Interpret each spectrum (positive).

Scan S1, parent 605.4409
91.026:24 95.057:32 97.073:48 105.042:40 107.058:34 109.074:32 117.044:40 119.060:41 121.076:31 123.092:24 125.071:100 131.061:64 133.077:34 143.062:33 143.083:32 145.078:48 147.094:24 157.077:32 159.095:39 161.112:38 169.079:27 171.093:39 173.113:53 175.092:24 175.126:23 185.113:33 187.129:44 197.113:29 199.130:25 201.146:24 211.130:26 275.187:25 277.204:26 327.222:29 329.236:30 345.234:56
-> Low-mass fragments fit 131.061 C8H7N2+, 125.071 C6H9N2O+, 123.092 C7H11N2+, 121.076 C7H9N2+, 119.060 C7H7N2+, 117.044 C7H5N2+. Retention time: 5.5 min.

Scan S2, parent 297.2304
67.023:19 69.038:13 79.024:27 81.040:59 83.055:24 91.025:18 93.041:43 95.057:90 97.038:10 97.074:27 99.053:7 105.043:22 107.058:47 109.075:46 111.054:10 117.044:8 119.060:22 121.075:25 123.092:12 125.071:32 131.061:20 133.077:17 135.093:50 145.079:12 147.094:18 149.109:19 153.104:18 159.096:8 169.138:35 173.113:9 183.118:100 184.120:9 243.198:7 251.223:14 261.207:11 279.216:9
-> Low-mass fragments fit 125.071 C6H9N2O+, 123.092 C7H11N2+, 121.075 C7H9N2+, 119.060 C7H7N2+. Retention time: 5.4 min.

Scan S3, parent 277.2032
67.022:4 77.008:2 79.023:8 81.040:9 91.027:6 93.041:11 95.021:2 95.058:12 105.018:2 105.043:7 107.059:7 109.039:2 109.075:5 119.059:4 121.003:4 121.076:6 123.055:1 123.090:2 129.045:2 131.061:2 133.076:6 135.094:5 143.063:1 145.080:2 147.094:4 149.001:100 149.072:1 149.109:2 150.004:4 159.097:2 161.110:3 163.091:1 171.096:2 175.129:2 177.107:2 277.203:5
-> Low-mass fragments fit 133.076 C8H9N2+, 121.076 C7H9N2+. Retention time: 5.3 min.

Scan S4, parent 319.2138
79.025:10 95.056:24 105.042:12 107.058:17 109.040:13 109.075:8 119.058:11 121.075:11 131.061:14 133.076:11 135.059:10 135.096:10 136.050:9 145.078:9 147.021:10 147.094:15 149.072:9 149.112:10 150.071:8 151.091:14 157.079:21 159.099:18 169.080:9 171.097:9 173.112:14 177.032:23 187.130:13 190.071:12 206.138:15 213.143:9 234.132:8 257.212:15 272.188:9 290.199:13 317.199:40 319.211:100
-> Low-mass fragments fit 133.076 C8H9N2+, 131.061 C8H7N2+, 109.040 C5H5N2O+. Retention time: 5.3 min.

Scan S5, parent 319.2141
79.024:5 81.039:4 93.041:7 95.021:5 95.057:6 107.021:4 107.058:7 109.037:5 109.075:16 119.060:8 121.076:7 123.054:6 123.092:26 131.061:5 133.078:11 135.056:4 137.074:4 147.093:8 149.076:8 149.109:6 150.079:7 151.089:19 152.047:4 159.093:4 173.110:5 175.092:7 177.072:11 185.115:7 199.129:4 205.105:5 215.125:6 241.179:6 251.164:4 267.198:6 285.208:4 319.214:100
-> Low-mass fragments fit 123.092 C7H11N2+, 121.076 C7H9N2+, 119.060 C7H7N2+. Retention time: 5.4 min.

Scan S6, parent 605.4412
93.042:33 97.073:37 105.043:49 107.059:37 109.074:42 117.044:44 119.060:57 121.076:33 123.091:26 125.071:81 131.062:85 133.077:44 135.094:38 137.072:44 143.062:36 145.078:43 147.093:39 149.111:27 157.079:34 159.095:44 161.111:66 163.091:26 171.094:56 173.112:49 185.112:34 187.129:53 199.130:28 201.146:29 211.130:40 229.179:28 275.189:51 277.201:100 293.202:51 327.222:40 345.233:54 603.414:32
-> Low-mass fragments fit 123.091 C7H11N2+, 121.076 C7H9N2+, 119.060 C7H7N2+, 117.044 C7H5N2+. Retention time: 5.5 min.

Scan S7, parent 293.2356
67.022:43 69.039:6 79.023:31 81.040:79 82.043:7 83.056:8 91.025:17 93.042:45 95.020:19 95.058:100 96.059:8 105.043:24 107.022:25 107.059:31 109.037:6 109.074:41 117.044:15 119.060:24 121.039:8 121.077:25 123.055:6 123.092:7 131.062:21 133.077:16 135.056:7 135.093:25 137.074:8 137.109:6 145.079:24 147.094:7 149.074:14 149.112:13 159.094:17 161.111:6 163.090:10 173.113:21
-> Low-mass fragments fit 123.092 C7H11N2+. Retention time: 5.6 min.

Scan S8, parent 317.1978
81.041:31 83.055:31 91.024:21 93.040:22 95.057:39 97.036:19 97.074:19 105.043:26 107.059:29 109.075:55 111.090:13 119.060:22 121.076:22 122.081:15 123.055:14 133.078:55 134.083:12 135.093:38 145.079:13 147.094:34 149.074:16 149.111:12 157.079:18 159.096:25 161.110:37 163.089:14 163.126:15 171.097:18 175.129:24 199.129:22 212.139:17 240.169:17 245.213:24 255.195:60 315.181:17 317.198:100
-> Low-mass fragments fit 123.055 C6H7N2O+, 121.076 C7H9N2+, 119.060 C7H7N2+. Retention time: 5.3 min.

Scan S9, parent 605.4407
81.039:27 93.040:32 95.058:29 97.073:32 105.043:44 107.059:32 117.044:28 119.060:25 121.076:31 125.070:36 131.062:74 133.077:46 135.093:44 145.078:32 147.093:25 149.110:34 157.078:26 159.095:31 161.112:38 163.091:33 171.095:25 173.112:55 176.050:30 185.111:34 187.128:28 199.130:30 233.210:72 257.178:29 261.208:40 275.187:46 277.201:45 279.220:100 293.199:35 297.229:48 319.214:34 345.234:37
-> Low-mass fragments fit 121.076 C7H9N2+, 119.060 C7H7N2+, 117.044 C7H5N2+. Retention time: 5.5 min.

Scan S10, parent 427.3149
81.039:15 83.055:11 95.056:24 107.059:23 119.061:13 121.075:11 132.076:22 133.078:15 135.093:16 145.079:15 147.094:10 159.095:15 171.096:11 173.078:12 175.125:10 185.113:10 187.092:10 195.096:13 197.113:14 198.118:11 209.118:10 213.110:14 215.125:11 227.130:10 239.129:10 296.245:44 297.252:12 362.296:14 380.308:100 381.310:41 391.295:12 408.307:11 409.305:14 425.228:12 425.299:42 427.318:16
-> Mass differences fit H2O to 409.305. Low-mass fragments fit 121.075 C7H9N2+, 119.061 C7H7N2+. Retention time: 5.5 min.

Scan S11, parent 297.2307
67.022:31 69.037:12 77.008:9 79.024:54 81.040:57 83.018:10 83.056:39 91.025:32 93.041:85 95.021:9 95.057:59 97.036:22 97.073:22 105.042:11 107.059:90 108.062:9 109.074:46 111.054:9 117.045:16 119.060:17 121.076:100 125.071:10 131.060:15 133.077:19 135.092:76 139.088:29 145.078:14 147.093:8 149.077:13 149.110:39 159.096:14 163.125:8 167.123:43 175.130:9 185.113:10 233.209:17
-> Low-mass fragments fit 131.060 C8H7N2+, 125.071 C6H9N2O+, 121.076 C7H9N2+, 119.060 C7H7N2+, 117.045 C7H5N2+. Retention time: 5.5 min.

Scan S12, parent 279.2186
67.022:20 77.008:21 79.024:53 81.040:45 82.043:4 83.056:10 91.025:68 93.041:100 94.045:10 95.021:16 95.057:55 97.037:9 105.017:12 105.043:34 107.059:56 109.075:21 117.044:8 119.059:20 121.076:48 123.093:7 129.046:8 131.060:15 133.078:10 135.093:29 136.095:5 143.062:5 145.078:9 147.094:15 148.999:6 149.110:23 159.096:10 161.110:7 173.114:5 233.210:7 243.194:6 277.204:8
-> Low-mass fragments fit 121.076 C7H9N2+. Retention time: 5.5 min.

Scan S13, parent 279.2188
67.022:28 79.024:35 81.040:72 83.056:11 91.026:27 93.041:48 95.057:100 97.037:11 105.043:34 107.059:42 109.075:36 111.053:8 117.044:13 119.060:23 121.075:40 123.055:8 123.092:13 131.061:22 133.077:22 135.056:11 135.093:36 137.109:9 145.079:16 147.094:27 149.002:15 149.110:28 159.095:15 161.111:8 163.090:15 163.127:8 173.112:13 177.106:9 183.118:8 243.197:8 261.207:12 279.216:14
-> Mass differences fit H2O to 261.207. Low-mass fragments fit 123.092 C7H11N2+, 121.075 C7H9N2+, 119.060 C7H7N2+. Retention time: 5.4 min.

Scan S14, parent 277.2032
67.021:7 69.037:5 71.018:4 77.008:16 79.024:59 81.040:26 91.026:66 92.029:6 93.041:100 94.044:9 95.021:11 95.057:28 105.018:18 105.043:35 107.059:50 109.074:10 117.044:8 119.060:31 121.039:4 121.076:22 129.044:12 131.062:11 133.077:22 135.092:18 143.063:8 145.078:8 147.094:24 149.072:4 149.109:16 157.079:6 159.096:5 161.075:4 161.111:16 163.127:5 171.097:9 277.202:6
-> Low-mass fragments fit 121.076 C7H9N2+, 119.060 C7H7N2+, 117.044 C7H5N2+. Retention time: 5.5 min.

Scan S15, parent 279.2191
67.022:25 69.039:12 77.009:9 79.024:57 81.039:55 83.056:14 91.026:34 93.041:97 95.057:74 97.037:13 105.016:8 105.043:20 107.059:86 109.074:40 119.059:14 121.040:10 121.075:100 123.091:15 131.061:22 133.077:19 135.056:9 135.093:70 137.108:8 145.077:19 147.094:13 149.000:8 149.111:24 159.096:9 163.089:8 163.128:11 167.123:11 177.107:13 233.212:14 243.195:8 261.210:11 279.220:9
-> Mass differences fit CH2O2 to 233.212. Low-mass fragments fit 121.075 C7H9N2+. Retention time: 5.4 min.

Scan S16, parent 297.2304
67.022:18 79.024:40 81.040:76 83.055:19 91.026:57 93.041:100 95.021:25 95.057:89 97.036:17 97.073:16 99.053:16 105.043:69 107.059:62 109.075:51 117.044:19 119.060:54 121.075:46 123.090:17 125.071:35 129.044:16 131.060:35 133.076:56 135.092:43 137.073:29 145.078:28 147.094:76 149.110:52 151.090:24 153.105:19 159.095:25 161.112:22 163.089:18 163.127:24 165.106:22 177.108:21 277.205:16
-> Low-mass fragments fit 133.076 C8H9N2+, 131.060 C8H7N2+, 129.044 C8H5N2+, 125.071 C6H9N2O+, 121.075 C7H9N2+, 119.060 C7H7N2+, 117.044 C7H5N2+. Retention time: 5.3 min.

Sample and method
Organism or sample type: Cortinarius athabascus
Mass spectrometer: impact HD
Material: mushroom fruiting body tissue
Extract: methanol
Setting: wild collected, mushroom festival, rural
Project: Mount Pisgah Mushrooms 2019 Samples
Repository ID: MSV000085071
